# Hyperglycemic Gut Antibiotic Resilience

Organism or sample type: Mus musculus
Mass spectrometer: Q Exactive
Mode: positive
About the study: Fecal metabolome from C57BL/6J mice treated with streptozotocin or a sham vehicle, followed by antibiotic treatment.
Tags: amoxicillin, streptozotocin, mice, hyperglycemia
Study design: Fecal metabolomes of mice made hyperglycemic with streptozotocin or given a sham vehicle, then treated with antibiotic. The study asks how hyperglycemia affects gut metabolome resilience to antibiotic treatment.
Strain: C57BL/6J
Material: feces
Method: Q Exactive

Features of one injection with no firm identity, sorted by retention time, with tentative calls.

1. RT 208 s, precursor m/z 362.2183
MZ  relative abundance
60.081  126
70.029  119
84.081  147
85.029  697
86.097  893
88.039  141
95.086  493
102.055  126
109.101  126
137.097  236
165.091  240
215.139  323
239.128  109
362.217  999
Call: Probably CAR 10:1;O3, C17H31NO7, as [M+H]+. Confidence 0.86.
Assigned peaks: m/z 60.081 C3H10N+; m/z 70.029 C3H4NO+; m/z 84.081 C5H10N+; m/z 85.029 C4H5O2+; m/z 86.097 C5H12N+; m/z 88.039 C3H6NO2+; m/z 95.086 C7H11+; m/z 102.055 C4H8NO2+; m/z 109.101 C8H13+; m/z 137.097 C9H13O+; m/z 165.091 C10H13O2+ (C7H19NO5 lost); m/z 362.217 precursor

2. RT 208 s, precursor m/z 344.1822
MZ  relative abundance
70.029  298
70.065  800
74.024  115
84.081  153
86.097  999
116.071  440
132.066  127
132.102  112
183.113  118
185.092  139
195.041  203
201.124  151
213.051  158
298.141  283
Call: Tentatively Ile-Asp-Pro, CCC(C)C(N)C(=O)NC(CC(=O)O)C(=O)N1CCCC1C(=O)O or a related isomer (C15H25N3O6, [M+H]+). Class: Carboxylic acids and derivatives. Confidence 0.52.
Structure candidates for C15H25N3O6 [M+H]+, most likely first: Asp-Ile-Pro, CCC(C)C(NC(=O)C(N)CC(=O)O)C(=O)N1CCCC1C(=O)O 0.09; Ile-Asp-Pro, CCC(C)C(N)C(=O)NC(CC(=O)O)C(=O)N1CCCC1C(=O)O 0.05; Leu-Asp-Pro, CC(C)CC(N)C(=O)NC(CC(=O)O)C(=O)N1CCCC1C(=O)O 0.04; not listed 0.82
Assigned peaks: m/z 70.029 C3H4NO+; m/z 70.065 C4H8N+; m/z 74.024 C2H4NO2+; m/z 84.081 C5H10N+; m/z 86.097 C5H12N+; m/z 116.071 C5H10NO2+; m/z 132.066 C5H10NO3+; m/z 132.102 C6H14NO2+; m/z 183.113 C9H15N2O2+ (C6H11NO4 lost); m/z 185.092 C8H13N2O3+ (C7H13NO3 lost); m/z 201.124 C9H17N2O3+ (C6H9NO3 lost); m/z 213.051 C8H9N2O5+ (C7H17NO lost); m/z 298.141 C13H20N3O5+ (C2H6O lost)

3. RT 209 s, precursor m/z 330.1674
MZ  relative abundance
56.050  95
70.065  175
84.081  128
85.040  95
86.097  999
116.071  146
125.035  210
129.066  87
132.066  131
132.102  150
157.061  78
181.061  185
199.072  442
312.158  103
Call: Best ion formula, uncertain: C14H24N3O6+. Confidence 0.81.
Assigned peaks: m/z 56.050 C3H6N+; m/z 70.065 C4H8N+; m/z 84.081 C5H10N+; m/z 85.040 C3H5N2O+; m/z 86.097 C5H12N+; m/z 116.071 C5H10NO2+; m/z 125.035 C5H5N2O2+; m/z 129.066 C5H9N2O2+; m/z 132.066 C5H10NO3+ (C9H14N2O3 lost); m/z 132.102 C6H14NO2+ (C8H10N2O4 lost); m/z 157.061 C6H9N2O3+ (C8H15NO3 lost); m/z 181.061 C8H9N2O3+ (C6H15NO3 lost); m/z 199.072 C8H11N2O4+ (C6H13NO2 lost)

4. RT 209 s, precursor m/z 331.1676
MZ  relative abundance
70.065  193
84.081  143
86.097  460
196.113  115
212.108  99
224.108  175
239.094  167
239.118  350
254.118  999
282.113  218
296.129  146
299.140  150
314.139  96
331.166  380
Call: Best ion formula, uncertain: C18H23N2O4+. This scan alone may not settle the call. Confidence 0.57.
Assigned peaks: m/z 70.065 C4H8N+; m/z 84.081 C5H10N+; m/z 86.097 C5H12N+; m/z 196.113 C14H14N+ (C4H9NO4 lost); m/z 224.108 C15H14NO+ (C3H9NO3 lost); m/z 239.094 C15H13NO2+•; m/z 239.118 C15H15N2O+ (C3H8O3 lost); m/z 254.118 C16H16NO2+ (C2H7NO2 lost); m/z 282.113 C17H16NO3+ (CH7NO lost); m/z 296.129 C18H18NO3+ (H2O + NH3 lost); m/z 299.140 C17H19N2O3+ (CH4O lost); m/z 314.139 C18H20NO4+ (NH3 lost); m/z 331.166 precursor

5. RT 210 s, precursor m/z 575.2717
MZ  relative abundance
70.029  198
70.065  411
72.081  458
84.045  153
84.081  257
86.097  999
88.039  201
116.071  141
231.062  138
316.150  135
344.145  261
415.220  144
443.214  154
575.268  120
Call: Best ion formula, uncertain: C23H39N6O11+. The call may need more than this one scan. Confidence 0.54.
Assigned peaks: m/z 70.029 C3H4NO+; m/z 70.065 C4H8N+; m/z 72.081 C4H10N+; m/z 84.045 C4H6NO+; m/z 84.081 C5H10N+; m/z 86.097 C5H12N+; m/z 88.039 C3H6NO2+; m/z 116.071 C5H10NO2+; m/z 231.062 C8H11N2O6+; m/z 316.150 C13H22N3O6+; m/z 344.145 C14H22N3O7+; m/z 443.214 C19H31N4O8+ (C4H8N2O3 lost); m/z 575.268 precursor

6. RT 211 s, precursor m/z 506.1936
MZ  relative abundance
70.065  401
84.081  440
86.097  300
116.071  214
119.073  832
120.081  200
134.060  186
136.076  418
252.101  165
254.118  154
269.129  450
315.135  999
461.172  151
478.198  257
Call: Best ion formula, uncertain: C27H28N3O7+. Class: Carboxylic acids and derivatives. Confidence 0.76.
Structure candidates for C27H27N3O7 [M+H]+, most likely first: NC1Cc2ccc(O)c(c2)Oc2ccc(cc2)CC(C(=O)O)NC(=O)C(Cc2ccc(O)cc2)NC1=O (in silico) 0.12; not listed 0.88
Assigned peaks: m/z 70.065 C4H8N+; m/z 84.081 C5H10N+; m/z 86.097 C5H12N+; m/z 116.071 C5H10NO2+; m/z 119.073 C8H9N+•; m/z 120.081 C8H10N+; m/z 134.060 C8H8NO+; m/z 136.076 C8H10NO+; m/z 252.101 C16H14NO2+; m/z 254.118 C16H16NO2+; m/z 269.129 C16H17N2O2+; m/z 315.135 C17H19N2O4+ (C10H9NO3 lost); m/z 461.172 C26H25N2O6+ (CH3NO lost); m/z 478.198 C26H28N3O6+ (CO lost)

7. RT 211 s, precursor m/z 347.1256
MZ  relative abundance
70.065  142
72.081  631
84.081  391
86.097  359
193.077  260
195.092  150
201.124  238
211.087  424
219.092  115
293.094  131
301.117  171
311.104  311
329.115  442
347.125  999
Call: C17H19N2O6+; most likely C17H18N2O6 as [M+H]+. No structure assigned. Confidence 0.76.
Assigned peaks: m/z 70.065 C4H8N+; m/z 72.081 C4H10N+; m/z 84.081 C5H10N+; m/z 86.097 C5H12N+; m/z 193.077 C13H9N2+ (C4H10O6 lost); m/z 195.092 C13H11N2+ (C4H8O6 lost); m/z 211.087 C13H11N2O+ (C4H8O5 lost); m/z 219.092 C15H11N2+ (C2H8O6 lost); m/z 311.104 C17H15N2O4+ (2 H2O lost); m/z 329.115 C17H17N2O5+ (H2O lost); m/z 347.125 precursor

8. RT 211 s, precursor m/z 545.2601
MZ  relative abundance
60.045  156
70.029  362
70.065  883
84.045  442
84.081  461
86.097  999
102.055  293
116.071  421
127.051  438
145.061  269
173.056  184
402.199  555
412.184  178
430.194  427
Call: C22H37N6O10+; most likely C22H36N6O10 as [M+H]+. No structure assigned. Confidence 0.71.
Assigned peaks: m/z 60.045 C2H6NO+; m/z 70.029 C3H4NO+; m/z 70.065 C4H8N+; m/z 84.045 C4H6NO+; m/z 84.081 C5H10N+; m/z 86.097 C5H12N+; m/z 102.055 C4H8NO2+; m/z 116.071 C5H10NO2+; m/z 127.051 C5H7N2O2+; m/z 145.061 C5H9N2O3+; m/z 173.056 C6H9N2O4+; m/z 402.199 C16H28N5O7+ (C6H9NO3 lost); m/z 412.184 C17H26N5O7+ (C5H11NO3 lost); m/z 430.194 C17H28N5O8+ (C5H9NO2 lost)

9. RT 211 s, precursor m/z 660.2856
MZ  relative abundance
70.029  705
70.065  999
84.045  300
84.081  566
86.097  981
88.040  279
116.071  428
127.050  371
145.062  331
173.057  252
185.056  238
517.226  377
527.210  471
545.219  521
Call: C26H42N7O13+; most likely C26H41N7O13 as [M+H]+. No structure assigned. Confidence 0.86.
Assigned peaks: m/z 70.029 C3H4NO+; m/z 70.065 C4H8N+; m/z 84.045 C4H6NO+; m/z 84.081 C5H10N+; m/z 86.097 C5H12N+; m/z 88.040 C3H6NO2+; m/z 116.071 C5H10NO2+; m/z 127.050 C5H7N2O2+; m/z 145.062 C5H9N2O3+; m/z 185.056 C7H9N2O4+; m/z 517.226 C20H33N6O10+ (C6H9NO3 lost); m/z 527.210 C21H31N6O10+ (C5H11NO3 lost); m/z 545.219 C21H33N6O11+ (C5H9NO2 lost)

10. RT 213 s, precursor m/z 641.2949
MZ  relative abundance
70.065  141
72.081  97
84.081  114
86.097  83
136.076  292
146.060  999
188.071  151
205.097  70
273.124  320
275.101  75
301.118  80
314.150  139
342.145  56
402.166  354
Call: Fragments with one fitting formula: 136.076 C8H10NO+, 86.097 C5H12N+, 84.081 C5H10N+, 72.081 C4H10N+, 70.065 C4H8N+. Possible markers: 136.076 (tyrosine immonium).

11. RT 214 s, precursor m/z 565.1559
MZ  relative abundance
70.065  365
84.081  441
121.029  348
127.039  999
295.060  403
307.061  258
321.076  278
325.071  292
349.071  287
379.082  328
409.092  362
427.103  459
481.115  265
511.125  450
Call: Precursor loses 3 H2O to 511.125. Fragments with one fitting formula: 127.039 C6H7O3+, 84.081 C5H10N+, 70.065 C4H8N+. Possible markers: 84.081 (lysine or pipecolate immonium), 70.065 (proline immonium).

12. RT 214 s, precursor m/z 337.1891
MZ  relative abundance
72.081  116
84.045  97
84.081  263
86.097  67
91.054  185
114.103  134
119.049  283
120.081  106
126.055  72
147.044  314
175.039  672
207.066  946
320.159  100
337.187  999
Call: [M+H]+ of C16H24N4O4; probably Sinapoylagmatine, COc1cc(C=CC(=O)NCCCCN=C(N)N)cc(OC)c1O or a near isomer. Class: Cinnamic acids and derivatives. Confidence 0.89.
Structure candidates for C16H24N4O4 [M+H]+, most likely first: Sinapoylagmatine, COc1cc(C=CC(=O)NCCCCN=C(N)N)cc(OC)c1O 0.35; not listed 0.65
Assigned peaks: m/z 72.081 C4H10N+; m/z 84.045 C4H6NO+; m/z 84.081 C5H10N+; m/z 86.097 C5H12N+; m/z 91.054 C7H7+; m/z 114.103 C5H12N3+; m/z 119.049 C8H7O+; m/z 120.081 C8H10N+; m/z 126.055 C6H8NO2+; m/z 147.044 C9H7O2+ (C7H18N4O2 lost); m/z 175.039 C10H7O3+ (C6H18N4O lost); m/z 207.066 C11H11O4+ (C5H14N4 lost); m/z 337.187 precursor

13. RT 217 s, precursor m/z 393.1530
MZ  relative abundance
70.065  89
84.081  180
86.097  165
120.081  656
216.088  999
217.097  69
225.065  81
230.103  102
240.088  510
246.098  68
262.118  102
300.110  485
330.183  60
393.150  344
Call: [M+H]+ of C16H20N6O6; best candidate, uncertain: COC(=O)NC(C(=O)OC)C(O)Cc1c(C)nc2n(C)c3nc[nH]c3c(=O)n12. Class: Carboxylic acids and derivatives. Confidence 0.65.
Structure candidates for C16H20N6O6 [M+H]+, most likely first: COC(=O)NC(C(=O)OC)C(O)Cc1c(C)nc2n(C)c3nc[nH]c3c(=O)n12 0.65; not listed 0.35
Assigned peaks: m/z 70.065 C4H8N+; m/z 84.081 C5H10N+; m/z 86.097 C5H12N+; m/z 120.081 C8H10N+; m/z 216.088 C10H10N5O+ (C6H11NO5 lost); m/z 217.097 C12H13N2O2+ (C4H8N4O4 lost); m/z 240.088 C12H10N5O+ (C4H11NO5 lost); m/z 262.118 C13H16N3O3+ (C3H5N3O3 lost); m/z 300.110 C14H14N5O3+ (C2H7NO3 lost); m/z 393.150 precursor

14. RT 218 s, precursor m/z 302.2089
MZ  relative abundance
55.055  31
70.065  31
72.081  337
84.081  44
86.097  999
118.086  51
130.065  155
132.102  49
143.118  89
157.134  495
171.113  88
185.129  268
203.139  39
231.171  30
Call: Tentatively Ala-Ile-Val, CCC(C)C(NC(=O)C(C)N)C(=O)NC(C(=O)O)C(C)C or a related isomer (C14H27N3O4, [M+H]+). Confidence 0.56.
Structure candidates for C14H27N3O4 [M+H]+, most likely first: Ala-Ile-Val, CCC(C)C(NC(=O)C(C)N)C(=O)NC(C(=O)O)C(C)C 0.56; Ala-Leu-Val, CC(C)CC(NC(=O)C(C)N)C(=O)NC(C(=O)O)C(C)C 0.06; not listed 0.38
Assigned peaks: m/z 72.081 C4H10N+; m/z 84.081 C5H10N+; m/z 86.097 C5H12N+; m/z 118.086 C5H12NO2+ (C9H16N2O2 lost); m/z 130.065 C9H8N+ (C5H20N2O4 lost); m/z 132.102 C6H14NO2+ (C8H14N2O2 lost); m/z 143.118 C7H15N2O+ (C7H13NO3 lost); m/z 157.134 C8H17N2O+ (C6H11NO3 lost); m/z 171.113 C8H15N2O2+ (C6H13NO2 lost); m/z 185.129 C9H17N2O2+ (C5H11NO2 lost)

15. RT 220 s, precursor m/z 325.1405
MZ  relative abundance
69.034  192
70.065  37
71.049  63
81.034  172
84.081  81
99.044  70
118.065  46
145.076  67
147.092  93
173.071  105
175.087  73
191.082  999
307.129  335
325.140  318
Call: [M+H]+ of C15H20N2O6, probably Quinoxalinedione + 2Methyl +, Cc1cc2[nH]c(=O)c(=O)n(CC(O)C(O)C(O)CO)c2cc1C. Class: Diazanaphthalenes. Confidence 0.83.
Structure candidates for C15H20N2O6 [M+H]+, most likely first: Quinoxalinedione + 2Methyl +, Cc1cc2[nH]c(=O)c(=O)n(CC(O)C(O)C(O)CO)c2cc1C 0.83; not listed 0.17
Assigned peaks: m/z 69.034 C4H5O+; m/z 71.049 C4H7O+; m/z 81.034 C5H5O+; m/z 84.081 C5H10N+; m/z 99.044 C5H7O2+; m/z 118.065 C8H8N+; m/z 145.076 C9H9N2+ (C6H12O6 lost); m/z 147.092 C9H11N2+ (C6H10O6 lost); m/z 173.071 C10H9N2O+ (C5H12O5 lost); m/z 175.087 C10H11N2O+ (C5H10O5 lost); m/z 191.082 C10H11N2O2+ (piece *n1c(=O)c(=O)[nH]c2cc(C)c(C)cc21); m/z 307.129 C15H19N2O5+ (H2O lost); m/z 325.140 precursor

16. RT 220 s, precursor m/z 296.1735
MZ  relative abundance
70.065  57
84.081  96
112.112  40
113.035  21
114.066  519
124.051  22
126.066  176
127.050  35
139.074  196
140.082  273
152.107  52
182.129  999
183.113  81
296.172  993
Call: Fragments with one fitting formula: 152.107 C9H14NO+, 140.082 C6H10N3O+, 126.066 C5H8N3O+, 114.066 C4H8N3O+, 84.081 C5H10N+, 70.065 C4H8N+. Candidate ion formulas, none certain: C13H22N5O3+ 0.09.

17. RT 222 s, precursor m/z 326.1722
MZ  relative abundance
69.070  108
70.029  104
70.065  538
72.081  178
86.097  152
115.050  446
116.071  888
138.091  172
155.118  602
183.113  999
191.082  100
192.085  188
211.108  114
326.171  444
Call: Best ion formula, uncertain: C15H24N3O5+. This scan alone may not settle the call. Confidence 0.73.
Assigned peaks: m/z 69.070 C5H9+; m/z 70.029 C3H4NO+; m/z 70.065 C4H8N+; m/z 72.081 C4H10N+; m/z 86.097 C5H12N+; m/z 115.050 C4H7N2O2+; m/z 116.071 C5H10NO2+; m/z 138.091 C8H12NO+ (C7H12N2O4 lost); m/z 155.118 C8H15N2O+ (C7H9NO4 lost); m/z 183.113 C9H15N2O2+ (C6H9NO3 lost); m/z 191.082 C10H11N2O2+ (C5H13NO3 lost); m/z 211.108 C10H15N2O3+ (C5H9NO2 lost); m/z 326.171 precursor

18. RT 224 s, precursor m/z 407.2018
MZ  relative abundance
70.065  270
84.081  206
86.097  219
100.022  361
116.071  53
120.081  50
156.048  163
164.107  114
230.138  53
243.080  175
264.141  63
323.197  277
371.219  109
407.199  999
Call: Fragments with one fitting formula: 164.107 C10H14NO+, 120.081 C8H10N+, 116.071 C5H10NO2+, 86.097 C5H12N+, 84.081 C5H10N+, 70.065 C4H8N+. Possible markers: 86.097 (leucine or isoleucine immonium), 84.081 (lysine or pipecolate immonium), 70.065 (proline immonium).

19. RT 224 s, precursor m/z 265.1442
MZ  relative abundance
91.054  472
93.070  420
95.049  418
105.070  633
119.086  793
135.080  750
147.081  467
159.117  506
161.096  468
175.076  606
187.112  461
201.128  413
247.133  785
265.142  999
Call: Precursor loses H2O to 247.133, CH2O2 + H2O to 201.128, C6H10O4 to 119.086. Fragments with one fitting formula: 159.117 C12H15+, 135.080 C9H11O+, 119.086 C9H11+, 105.070 C8H9+, 95.049 C6H7O+, 93.070 C7H9+, 91.054 C7H7+. Possible markers: 91.054 (benzyl or tropylium).

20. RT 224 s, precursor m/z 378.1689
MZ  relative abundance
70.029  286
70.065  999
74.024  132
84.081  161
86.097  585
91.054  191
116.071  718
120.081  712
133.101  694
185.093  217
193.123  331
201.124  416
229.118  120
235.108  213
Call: Tentatively Asp-Phe-Pro, NC(CC(=O)O)C(=O)NC(Cc1ccccc1)C(=O)N1CCCC1C(=O)O or a related isomer (C18H23N3O6, [M+H]+). Confidence 0.68.
Structure candidates for C18H23N3O6 [M+H]+, most likely first: Asp-Phe-Pro, NC(CC(=O)O)C(=O)NC(Cc1ccccc1)C(=O)N1CCCC1C(=O)O 0.68; not listed 0.32
Assigned peaks: m/z 70.029 C3H4NO+; m/z 70.065 C4H8N+; m/z 74.024 C2H4NO2+; m/z 84.081 C5H10N+; m/z 86.097 C5H12N+; m/z 91.054 C7H7+; m/z 116.071 C5H10NO2+; m/z 120.081 C8H10N+; m/z 133.101 C10H13+; m/z 185.093 C8H13N2O3+ (C10H11NO3 lost); m/z 193.123 C12H17O2+ (C6H7N3O4 lost); m/z 201.124 C9H17N2O3+ (C9H7NO3 lost); m/z 229.118 C10H17N2O4+ (C8H7NO2 lost); m/z 235.108 C12H15N2O3+ (C6H9NO3 lost)

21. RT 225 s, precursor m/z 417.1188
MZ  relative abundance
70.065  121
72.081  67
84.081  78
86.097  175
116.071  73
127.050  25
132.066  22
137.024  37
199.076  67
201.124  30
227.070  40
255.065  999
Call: Precursor loses C6H10O5 to 255.065. Fragments with one fitting formula: 116.071 C5H10NO2+, 86.097 C5H12N+, 84.081 C5H10N+, 72.081 C4H10N+, 70.065 C4H8N+. Possible markers: 86.097 (leucine or isoleucine immonium).

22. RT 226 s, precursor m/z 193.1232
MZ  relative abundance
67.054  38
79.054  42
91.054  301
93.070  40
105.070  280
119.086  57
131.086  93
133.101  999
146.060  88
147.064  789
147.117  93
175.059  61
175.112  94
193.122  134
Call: [M+H-H2O]+ of C12H18O3, probably Jasmonic acid, CCC=CCC1C(=O)CCC1CC(=O)O. Confidence 0.77.
Structure candidates, most likely first: Jasmonic acid, CCC=CCC1C(=O)CCC1CC(=O)O as [M+H-H2O]+ 0.77; 3a,4,5,5a,6,7,8,9b-octahydro-3H-benzo[g][1]benzofuran-2-one, O=C1CC2CCC3CCCC=C3C2O1 as [M+H]+ 0.03; not listed 0.20
Assigned peaks: m/z 79.054 C6H7+ (C6H10O2 lost); m/z 91.054 C7H7+ (C5H10O2 lost); m/z 93.070 C7H9+ (C5H8O2 lost); m/z 105.070 C8H9+ (C4H8O2 lost); m/z 119.086 C9H11+ (C3H6O2 lost); m/z 131.086 C10H11+ (C2H6O2 lost); m/z 133.101 C10H13+ (C2H4O2 lost); m/z 147.117 C11H15+ (CH2O2 lost); m/z 175.112 C12H15O+ (H2O lost); m/z 193.122 precursor

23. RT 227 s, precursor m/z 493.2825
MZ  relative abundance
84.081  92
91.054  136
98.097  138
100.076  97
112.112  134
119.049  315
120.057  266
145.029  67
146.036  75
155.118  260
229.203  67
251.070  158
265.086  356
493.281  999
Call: C28H37N4O4+; most likely C28H36N4O4 as [M+H]+. No structure assigned. Confidence 0.77.
Structure candidates for C28H36N4O4 [M+H]+, most likely first: O=C1C2c3cc(ccc3OC2c2ccc(O)cc2)C2CC(O)=NCCCN1CCCCNCCCN2 0.24; O=C1CC2NCCCNCCCCN(CCCN1)C(=O)C=Cc1ccc(O)c(c1)Oc1ccc2cc1 0.20; O=C1CC2NCCCNCCCCN(CCCN1)C(=O)C1c3c(cccc32)OC1c1ccc(O)cc1 0.06; O=C1CC2NCCCCNCCCN(CCCN1)C(=O)C1c3cc2ccc3OC1c1ccc(O)cc1 0.03; not listed 0.47
Assigned peaks: m/z 84.081 C5H10N+; m/z 91.054 C7H7+; m/z 98.097 C6H12N+; m/z 100.076 C5H10NO+; m/z 112.112 C7H14N+; m/z 119.049 C8H7O+; m/z 120.057 C8H8O+•; m/z 145.029 C9H5O2+; m/z 146.036 C9H6O2+•; m/z 155.118 C8H15N2O+; m/z 229.203 C11H25N4O+; m/z 251.070 C16H11O3+; m/z 265.086 C17H13O3+; m/z 493.281 precursor

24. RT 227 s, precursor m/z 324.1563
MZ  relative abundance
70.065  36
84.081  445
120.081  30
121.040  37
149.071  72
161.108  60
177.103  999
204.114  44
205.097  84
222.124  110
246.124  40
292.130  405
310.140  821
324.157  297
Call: Best ion formula, uncertain: C15H22N3O5+. Confidence 0.81.
Assigned peaks: m/z 84.081 C5H10N+; m/z 149.071 C8H9N2O+ (C7H13NO4 lost); m/z 161.108 C10H13N2+ (C5H9NO5 lost); m/z 177.103 C10H13N2O+ (C5H9NO4 lost); m/z 204.114 C11H14N3O+ (C4H8O4 lost); m/z 205.097 C11H13N2O2+ (C4H9NO3 lost); m/z 222.124 C11H16N3O2+ (C4H6O3 lost); m/z 292.130 C14H18N3O4+ (CH4O lost); m/z 310.140 C14H20N3O5+ (CH2 lost); m/z 324.157 precursor

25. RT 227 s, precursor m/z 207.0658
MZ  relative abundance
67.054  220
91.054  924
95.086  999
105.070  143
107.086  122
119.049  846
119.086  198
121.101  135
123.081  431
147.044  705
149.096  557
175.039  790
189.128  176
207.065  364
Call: [M+H-H2O]+ of C11H12O5, probably Sinapic acid, COc1cc(C=CC(=O)O)cc(OC)c1O. Class: Cinnamic acids and derivatives. Confidence 0.79.
Structure candidates for C11H12O5 [M+H-H2O]+, most likely first: Sinapic acid, COc1cc(C=CC(=O)O)cc(OC)c1O 0.79; not listed 0.21
Assigned peaks: m/z 67.054 C5H7+ (C6H4O4 lost); m/z 91.054 C7H7+ benzyl/tropylium; m/z 105.070 C8H9+ (C3H2O4 lost); m/z 107.086 C8H11+ (C3O4 lost); m/z 119.049 C8H7O+ (C3H4O3 lost); m/z 119.086 C9H11+ (C2O4 lost); m/z 123.081 C8H11O+ (C3O3 lost); m/z 147.044 C9H7O2+ coumaroyl acylium; m/z 175.039 C10H7O3+ (CH4O lost); m/z 207.065 precursor

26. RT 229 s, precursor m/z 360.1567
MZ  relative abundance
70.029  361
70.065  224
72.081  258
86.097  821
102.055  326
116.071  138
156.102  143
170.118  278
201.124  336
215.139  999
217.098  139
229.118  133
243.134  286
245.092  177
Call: Best ion formula, uncertain: C18H22N3O5+. Another ion of the same compound would help confirm this. Confidence 0.63.
Assigned peaks: m/z 70.029 C3H4NO+; m/z 70.065 C4H8N+; m/z 72.081 C4H10N+; m/z 86.097 C5H12N+; m/z 102.055 C4H8NO2+; m/z 116.071 C5H10NO2+; m/z 156.102 C8H14NO2+; m/z 170.118 C9H16NO2+ (C9H6N2O3 lost); m/z 201.124 C9H17N2O3+ (C9H5NO2 lost); m/z 217.098 C12H13N2O2+ (C6H9NO3 lost); m/z 229.118 C10H17N2O4+ (C8H5NO lost); m/z 245.092 C13H13N2O3+ (C5H9NO2 lost)

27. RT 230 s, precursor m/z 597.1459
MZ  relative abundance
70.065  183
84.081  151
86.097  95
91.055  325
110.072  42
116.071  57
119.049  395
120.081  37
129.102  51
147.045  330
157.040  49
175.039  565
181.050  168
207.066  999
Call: Fragments with one fitting formula: 129.102 C6H13N2O+, 116.071 C5H10NO2+, 91.055 C7H7+, 86.097 C5H12N+, 84.081 C5H10N+, 70.065 C4H8N+. Possible markers: 91.055 (benzyl or tropylium), 84.081 (lysine or pipecolate immonium), 70.065 (proline immonium). Candidate ion formulas, none certain: C20H30N4O15P+ 0.11.

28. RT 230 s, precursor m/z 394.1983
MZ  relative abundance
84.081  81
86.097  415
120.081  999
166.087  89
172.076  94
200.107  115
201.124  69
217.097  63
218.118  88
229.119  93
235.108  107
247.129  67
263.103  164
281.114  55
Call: C19H28N3O6+; most likely C19H27N3O6 as [M+H]+. No structure assigned. Class: Polypeptides. Confidence 0.96.
Structure candidates for C19H27N3O6 [M+H]+, most likely first: Phe-Asp-Ile, CCC(C)C(NC(=O)C(CC(=O)O)NC(=O)C(N)Cc1ccccc1)C(=O)O 0.19; Phe-Asp-Leu, CC(C)CC(NC(=O)C(CC(=O)O)NC(=O)C(N)Cc1ccccc1)C(=O)O 0.13; not listed 0.68
Assigned peaks: m/z 84.081 C5H10N+; m/z 86.097 C5H12N+; m/z 120.081 C8H10N+; m/z 166.087 C9H12NO2+; m/z 172.076 C11H10NO+; m/z 200.107 C13H14NO+ (C6H14N2O5 lost); m/z 201.124 C9H17N2O3+ (C10H11NO3 lost); m/z 217.097 C12H13N2O2+ (C7H15NO4 lost); m/z 218.118 C13H16NO2+ (C6H12N2O4 lost); m/z 229.119 C10H17N2O4+ (C9H11NO2 lost); m/z 235.108 C12H15N2O3+ (C7H13NO3 lost); m/z 247.129 C10H19N2O5+ (C9H9NO lost); m/z 263.103 C13H15N2O4+ (C6H13NO2 lost); m/z 281.114 C13H17N2O5+ (C6H11NO lost)

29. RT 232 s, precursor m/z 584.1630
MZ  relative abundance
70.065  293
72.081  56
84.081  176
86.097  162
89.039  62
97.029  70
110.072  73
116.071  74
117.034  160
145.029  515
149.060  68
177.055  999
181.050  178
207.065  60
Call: Best ion formula, uncertain: C25H30NO15+. Confidence 0.66.
Assigned peaks: m/z 89.039 C7H5+; m/z 97.029 C5H5O2+; m/z 117.034 C8H5O+; m/z 145.029 C9H5O2+; m/z 149.060 C9H9O2+; m/z 177.055 C10H9O3+; m/z 181.050 C9H9O4+; m/z 207.065 C11H11O4+
